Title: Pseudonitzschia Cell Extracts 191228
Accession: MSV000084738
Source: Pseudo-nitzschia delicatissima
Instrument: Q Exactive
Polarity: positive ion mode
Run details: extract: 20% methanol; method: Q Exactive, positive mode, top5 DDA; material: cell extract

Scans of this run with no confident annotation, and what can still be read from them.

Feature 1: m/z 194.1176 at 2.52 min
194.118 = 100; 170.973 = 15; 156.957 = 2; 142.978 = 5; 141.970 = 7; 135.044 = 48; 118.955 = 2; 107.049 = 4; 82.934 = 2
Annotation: The ion is C11H16NO2+. This scan alone may not settle the call.
Peak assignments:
194.118 C11H16NO2+ precursor
135.044 C8H7O2+ (loss of C3H9N)
107.049 C7H7O+ (loss of C4H9NO)

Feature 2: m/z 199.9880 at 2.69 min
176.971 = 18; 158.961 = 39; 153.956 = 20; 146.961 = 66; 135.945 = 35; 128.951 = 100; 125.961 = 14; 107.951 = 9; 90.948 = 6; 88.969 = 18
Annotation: Reads as inorganic or metal-containing ion.

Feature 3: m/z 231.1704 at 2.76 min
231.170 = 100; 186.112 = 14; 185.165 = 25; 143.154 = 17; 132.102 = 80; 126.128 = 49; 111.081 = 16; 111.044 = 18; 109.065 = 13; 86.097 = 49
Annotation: Ion C11H23N2O3+, likely [M+H]+ of C11H22N2O3; structure open. This scan alone may not settle the call.
Chance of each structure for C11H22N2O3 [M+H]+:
2-(5-aminopentanoylamino)-4-methylpentanoic acid, CC(C)CC(NC(=O)CCCCN)C(=O)O, p=8%
2-(3-isobutylureido)-3-methylpentanoic acid, CCC(C)C(NC(=O)NCC(C)C)C(=O)O, p=3%
Valylleucine, CC(C)CC(NC(=O)C(N)C(C)C)C(=O)O, p=3%
none of these, p=86%
Peak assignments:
231.170 C11H23N2O3+ precursor
185.165 C10H21N2O+ (loss of CH2O2)
143.154 C8H19N2+ (loss of C3H4O3)
132.102 C6H14NO2+ (loss of C5H9NO)
126.128 C8H16N+
111.081 C7H11O+
111.044 C6H7O2+
109.065 C7H9O+
86.097 C5H12N+

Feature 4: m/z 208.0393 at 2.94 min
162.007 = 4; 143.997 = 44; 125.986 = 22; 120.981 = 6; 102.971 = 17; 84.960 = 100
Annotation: Likely calcium adduct ion: CaC7H10N3O2+.

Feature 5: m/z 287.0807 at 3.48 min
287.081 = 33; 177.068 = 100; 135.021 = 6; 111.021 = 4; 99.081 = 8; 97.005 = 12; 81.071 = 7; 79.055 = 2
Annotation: Likely CCC1(COP(C)(=O)OC)COP(C)(=O)OC1 (C9H20O6P2, [M+H]+).
Chance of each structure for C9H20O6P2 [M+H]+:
CCC1(COP(C)(=O)OC)COP(C)(=O)OC1, p=78%
none of these, p=22%
Peak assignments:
287.081 C9H21O6P2+ precursor
177.068 C7H14O3P+ (*CC1(CC)COP(C)(=O)OC1)
135.021 C4H8O3P+
99.081 C6H11O+
97.005 CH6O3P+
81.071 C6H9+

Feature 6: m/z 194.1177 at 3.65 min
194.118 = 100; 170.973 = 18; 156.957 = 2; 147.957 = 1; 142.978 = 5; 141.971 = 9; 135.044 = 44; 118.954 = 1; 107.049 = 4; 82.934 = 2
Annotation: The ion is C11H16NO2+. This scan alone may not settle the call.
Peak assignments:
194.118 C11H16NO2+ precursor
135.044 C8H7O2+ (loss of C3H9N)
107.049 C7H7O+ (loss of C4H9NO)

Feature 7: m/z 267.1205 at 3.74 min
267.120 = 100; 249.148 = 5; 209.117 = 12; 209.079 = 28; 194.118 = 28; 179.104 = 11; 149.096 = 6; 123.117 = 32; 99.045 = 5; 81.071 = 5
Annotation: Tentative composition C12H20NaO5+.
Peak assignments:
267.120 C12H20NaO5+ precursor
209.117 C12H17O3+ (loss of H3NaO2)
209.079 C9H14NaO4+ (loss of C3H6O)
179.104 C9H16NaO2+ (loss of C3H4O3)
149.096 C10H13O+
123.117 C9H15+
99.045 C5H7O2+
81.071 C6H9+

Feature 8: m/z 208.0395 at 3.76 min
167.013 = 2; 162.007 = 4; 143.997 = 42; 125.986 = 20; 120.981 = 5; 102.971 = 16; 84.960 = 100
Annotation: Likely calcium adduct ion: CaC7H10N3O2+.

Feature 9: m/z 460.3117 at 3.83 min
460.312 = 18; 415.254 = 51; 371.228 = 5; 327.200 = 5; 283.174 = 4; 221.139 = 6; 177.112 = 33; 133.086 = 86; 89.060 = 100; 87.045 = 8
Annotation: Tentatively PEG-10EO, CCOCCOCCOCCOCCOCCOCCOCCOCCOCCO (C20H42O10, [M+NH4]+). Class: Organooxygen compounds.
Chance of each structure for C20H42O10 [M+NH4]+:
PEG-10EO, CCOCCOCCOCCOCCOCCOCCOCCOCCOCCO, p=55%
none of these, p=45%
Peak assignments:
460.312 C20H46NO10+ precursor
415.254 C18H39O10+ (loss of C2H7N)
371.228 C16H35O9+ (loss of C4H11NO)
221.139 C10H21O5+
177.112 C8H17O4+
133.086 C6H13O3+
89.060 C4H9O2+
87.045 C4H7O2+

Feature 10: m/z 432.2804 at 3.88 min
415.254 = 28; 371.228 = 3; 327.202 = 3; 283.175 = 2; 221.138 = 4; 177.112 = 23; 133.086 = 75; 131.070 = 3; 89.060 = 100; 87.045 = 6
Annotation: Likely Nonaethylene glycol, OCCOCCOCCOCCOCCOCCOCCOCCOCCO (C18H38O10, [M+NH4]+). Class: Organooxygen compounds.
Chance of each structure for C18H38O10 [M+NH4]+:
Nonaethylene glycol, OCCOCCOCCOCCOCCOCCOCCOCCOCCO, p=88%
none of these, p=12%
Peak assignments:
415.254 C18H39O10+ (loss of NH3)
221.138 C10H21O5+ (*CCOCCOCCOCCOCCO)
177.112 C8H17O4+ (*CCOCCOCCOCCO)
133.086 C6H13O3+ (*CCOCCOCCO)
89.060 C4H9O2+ (*CCOCCO)
87.045 C4H7O2+

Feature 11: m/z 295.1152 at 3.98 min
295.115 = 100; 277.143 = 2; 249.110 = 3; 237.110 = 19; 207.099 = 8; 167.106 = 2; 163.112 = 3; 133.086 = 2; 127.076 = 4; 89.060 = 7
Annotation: Tentative composition C13H20NaO6+.
Peak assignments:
295.115 C13H20NaO6+ precursor
249.110 C12H18NaO4+ (loss of CH2O2)
237.110 C11H18NaO4+ (loss of C2H2O2)
207.099 C10H16NaO3+ (loss of C3H4O3)
167.106 C10H15O2+
163.112 C11H15O+
133.086 C6H13O3+
127.076 C7H11O2+
89.060 C4H9O2+

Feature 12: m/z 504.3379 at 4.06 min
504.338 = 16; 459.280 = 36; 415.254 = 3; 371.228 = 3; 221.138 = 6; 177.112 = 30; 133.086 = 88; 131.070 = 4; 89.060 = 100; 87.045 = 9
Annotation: Tentatively CCOCCOCCOCCOCCOCCOCCOCCOCCOCCOCCO (C22H46O11, [M+NH4]+).
Chance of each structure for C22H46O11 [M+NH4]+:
CCOCCOCCOCCOCCOCCOCCOCCOCCOCCOCCO, p=64%
OCCOCCOCCOCCOCCCCOCCOCCOCCOCCOCCO, p=3%
none of these, p=33%
Peak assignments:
504.338 C22H50NO11+ precursor
459.280 C20H43O11+ (loss of C2H7N)
221.138 C10H21O5+
177.112 C8H17O4+
133.086 C6H13O3+
89.060 C4H9O2+
87.045 C4H7O2+

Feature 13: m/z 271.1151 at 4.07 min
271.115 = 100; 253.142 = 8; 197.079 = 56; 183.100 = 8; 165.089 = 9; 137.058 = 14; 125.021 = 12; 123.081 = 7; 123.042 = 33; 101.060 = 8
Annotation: Tentative composition C11H20NaO6+.
Peak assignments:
271.115 C11H20NaO6+ precursor
197.079 C8H14NaO4+ (loss of C3H6O2)
183.100 C8H16NaO3+ (loss of C3H4O3)
165.089 C8H14NaO2+
137.058 C6H10NaO2+
125.021 C4H6NaO3+
123.081 C8H11O+
123.042 C5H8NaO2+
101.060 C5H9O2+

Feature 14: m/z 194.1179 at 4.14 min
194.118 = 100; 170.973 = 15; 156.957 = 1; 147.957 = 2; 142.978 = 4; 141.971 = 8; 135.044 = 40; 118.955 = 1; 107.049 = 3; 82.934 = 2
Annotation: The ion is C11H16NO2+. This scan alone may not settle the call.
Peak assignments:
194.118 C11H16NO2+ precursor
135.044 C8H7O2+ (loss of C3H9N)
107.049 C7H7O+ (loss of C4H9NO)

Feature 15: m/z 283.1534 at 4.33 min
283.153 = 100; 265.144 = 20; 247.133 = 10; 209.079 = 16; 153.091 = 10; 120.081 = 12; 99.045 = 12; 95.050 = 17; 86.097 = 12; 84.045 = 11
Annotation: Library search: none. No confident formula. Neutral losses: H2O to 265.144, 2 H2O to 247.133. Small ions: 120.081 C8H10N+, 99.045 C5H7O2+, 95.050 C6H7O+. Commonly read as 120.081 (phenylalanine immonium), though other structures fit.

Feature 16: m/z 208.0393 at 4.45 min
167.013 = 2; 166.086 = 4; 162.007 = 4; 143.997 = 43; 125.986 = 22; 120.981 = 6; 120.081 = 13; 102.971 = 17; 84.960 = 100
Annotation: Likely calcium adduct ion: CaC7H10N3O2+.

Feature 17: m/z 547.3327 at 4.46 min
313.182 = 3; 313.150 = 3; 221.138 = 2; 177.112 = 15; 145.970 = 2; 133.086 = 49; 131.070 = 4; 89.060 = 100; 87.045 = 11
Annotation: Likely dodecaethylene glycol, OCCOCCOCCOCCOCCOCCOCCOCCOCCOCCOCCOCCO (C24H50O13, [M+H]+).
Chance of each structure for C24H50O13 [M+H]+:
dodecaethylene glycol, OCCOCCOCCOCCOCCOCCOCCOCCOCCOCCOCCOCCO, p=84%
none of these, p=16%
Peak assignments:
177.112 C8H17O4+ (*CCOCCOCCOCCO)
133.086 C6H13O3+ (*CCOCCOCCO)
89.060 C4H9O2+ (*CCOCCO)
87.045 C4H7O2+

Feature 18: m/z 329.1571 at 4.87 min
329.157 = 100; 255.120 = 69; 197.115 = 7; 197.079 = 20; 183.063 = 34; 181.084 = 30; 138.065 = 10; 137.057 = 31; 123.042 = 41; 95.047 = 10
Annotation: Ion C14H26NaO7+, likely [M+Na]+ of C14H26O7; structure open.
Peak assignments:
329.157 C14H26NaO7+ precursor
255.120 C11H20NaO5+ (loss of C3H6O2)
197.115 C9H18NaO3+
197.079 C8H14NaO4+
183.063 C7H12NaO4+
181.084 C8H14NaO3+
137.057 C6H10NaO2+
123.042 C5H8NaO2+
95.047 C4H8NaO+

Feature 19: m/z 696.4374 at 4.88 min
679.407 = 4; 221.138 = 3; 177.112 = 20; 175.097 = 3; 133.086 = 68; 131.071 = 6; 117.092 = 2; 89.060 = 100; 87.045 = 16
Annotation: Likely HO-PEG15-OH, OCCOCCOCCOCCOCCOCCOCCOCCOCCOCCOCCOCCOCCOCCOCCO (C30H62O16, [M+NH4]+).
Chance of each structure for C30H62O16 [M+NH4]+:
HO-PEG15-OH, OCCOCCOCCOCCOCCOCCOCCOCCOCCOCCOCCOCCOCCOCCOCCO, p=89%
none of these, p=11%
Peak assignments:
177.112 C8H17O4+ (*CCOCCOCCOCCO)
133.086 C6H13O3+ (*CCOCCOCCO)
131.071 C6H11O3+
89.060 C4H9O2+ (*CCOCCO)
87.045 C4H7O2+

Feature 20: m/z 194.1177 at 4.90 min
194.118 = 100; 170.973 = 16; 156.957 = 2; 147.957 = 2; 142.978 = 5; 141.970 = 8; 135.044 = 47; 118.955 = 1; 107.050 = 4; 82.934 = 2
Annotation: Tentative composition C11H16NO2+. This spectrum alone may not be enough to confirm it.
Peak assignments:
194.118 C11H16NO2+ precursor
135.044 C8H7O2+ (loss of C3H9N)
107.050 C7H7O+ (loss of C4H9NO)

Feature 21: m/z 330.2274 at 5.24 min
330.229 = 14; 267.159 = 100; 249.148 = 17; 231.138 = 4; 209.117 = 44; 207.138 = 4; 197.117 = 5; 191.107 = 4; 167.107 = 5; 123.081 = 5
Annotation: Likely Arteether, CCOC1OC2OC3(C)CCC4C(C)CCC(C1C)C24OO3 (C17H28O5, [M+NH4]+).
Chance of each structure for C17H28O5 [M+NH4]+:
Arteether, CCOC1OC2OC3(C)CCC4C(C)CCC(C1C)C24OO3, p=84%
none of these, p=16%
Peak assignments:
330.229 C17H32NO5+ precursor
267.159 C15H23O4+ (*C1OC2OC3(C)CCC4C(C)CCC(C1C)C24OO3)
249.148 C15H21O3+ (loss of C2H11NO2)
197.117 C11H17O3+
167.107 C10H15O2+
123.081 C8H11O+

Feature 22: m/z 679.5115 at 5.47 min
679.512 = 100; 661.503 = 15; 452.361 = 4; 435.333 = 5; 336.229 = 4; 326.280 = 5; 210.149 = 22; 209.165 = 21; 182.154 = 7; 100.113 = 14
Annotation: [M+H]+ of C36H66N6O6; a weak lead is O=C1CCCCC(=O)NCCCCCCNC(=O)CCCCC(=O)NCCCCCCNC(=O)CCCCC(=O)NCCCCCCN1 or something close to it.
Chance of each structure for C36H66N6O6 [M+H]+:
O=C1CCCCC(=O)NCCCCCCNC(=O)CCCCC(=O)NCCCCCCNC(=O)CCCCC(=O)NCCCCCCN1, p=35%
none of these, p=65%
Peak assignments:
679.512 C36H67N6O6+ precursor
661.503 C36H65N6O5+ (loss of H2O)
452.361 C24H46N5O3+
435.333 C24H43N4O3+
336.229 C18H30N3O3+
326.280 C18H36N3O2+
210.149 C12H20NO2+
209.165 C12H21N2O+
182.154 C11H20NO+
100.113 C6H14N+

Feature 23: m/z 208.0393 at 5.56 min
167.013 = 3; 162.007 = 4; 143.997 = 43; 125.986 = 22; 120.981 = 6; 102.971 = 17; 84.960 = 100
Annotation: Likely calcium adduct ion: CaC7H10N3O2+.

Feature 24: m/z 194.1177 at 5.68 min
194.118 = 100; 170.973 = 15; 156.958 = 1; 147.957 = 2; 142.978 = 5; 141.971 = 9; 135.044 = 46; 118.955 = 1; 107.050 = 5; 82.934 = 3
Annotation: The ion is C11H16NO2+. This scan alone may not settle the call.
Peak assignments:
194.118 C11H16NO2+ precursor
135.044 C8H7O2+ (loss of C3H9N)
107.050 C7H7O+ (loss of C4H9NO)

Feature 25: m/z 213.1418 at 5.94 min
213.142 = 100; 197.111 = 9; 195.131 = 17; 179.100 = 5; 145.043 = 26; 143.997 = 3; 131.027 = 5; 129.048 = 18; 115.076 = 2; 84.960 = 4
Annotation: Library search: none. No confident formula. Neutral losses: H2O to 195.131.

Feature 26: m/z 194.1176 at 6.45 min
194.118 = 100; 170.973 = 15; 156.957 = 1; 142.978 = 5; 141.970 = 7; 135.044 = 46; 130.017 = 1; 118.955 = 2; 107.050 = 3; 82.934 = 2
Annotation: The ion is C11H16NO2+. This scan alone may not settle the call.
Peak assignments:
194.118 C11H16NO2+ precursor
135.044 C8H7O2+ (loss of C3H9N)
107.050 C7H7O+ (loss of C4H9NO)

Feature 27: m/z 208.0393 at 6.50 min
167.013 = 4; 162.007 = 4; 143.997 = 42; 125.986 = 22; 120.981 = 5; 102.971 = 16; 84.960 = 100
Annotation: Likely calcium adduct ion: CaC7H10N3O2+.

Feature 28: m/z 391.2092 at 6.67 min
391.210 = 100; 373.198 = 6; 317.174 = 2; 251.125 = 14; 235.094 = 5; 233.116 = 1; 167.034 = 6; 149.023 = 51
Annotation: Ion C20H32NaO6+, likely [M+Na]+ of C20H32O6; structure open.
Peak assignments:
391.210 C20H32NaO6+ precursor
373.198 C20H30NaO5+ (loss of H2O)
251.125 C12H20NaO4+
235.094 C11H16NaO4+
167.034 C8H7O4+
149.023 C8H5O3+

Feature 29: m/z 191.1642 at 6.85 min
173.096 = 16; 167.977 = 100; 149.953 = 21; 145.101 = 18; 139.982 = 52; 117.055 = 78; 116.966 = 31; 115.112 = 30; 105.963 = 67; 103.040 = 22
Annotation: Tentative composition C10H23O3+. Some main peaks are unassigned, so the spectrum may be mixed.

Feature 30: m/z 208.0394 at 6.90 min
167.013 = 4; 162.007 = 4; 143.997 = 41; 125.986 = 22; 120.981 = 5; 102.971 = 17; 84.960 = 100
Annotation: Likely calcium adduct ion: CaC7H10N3O2+.
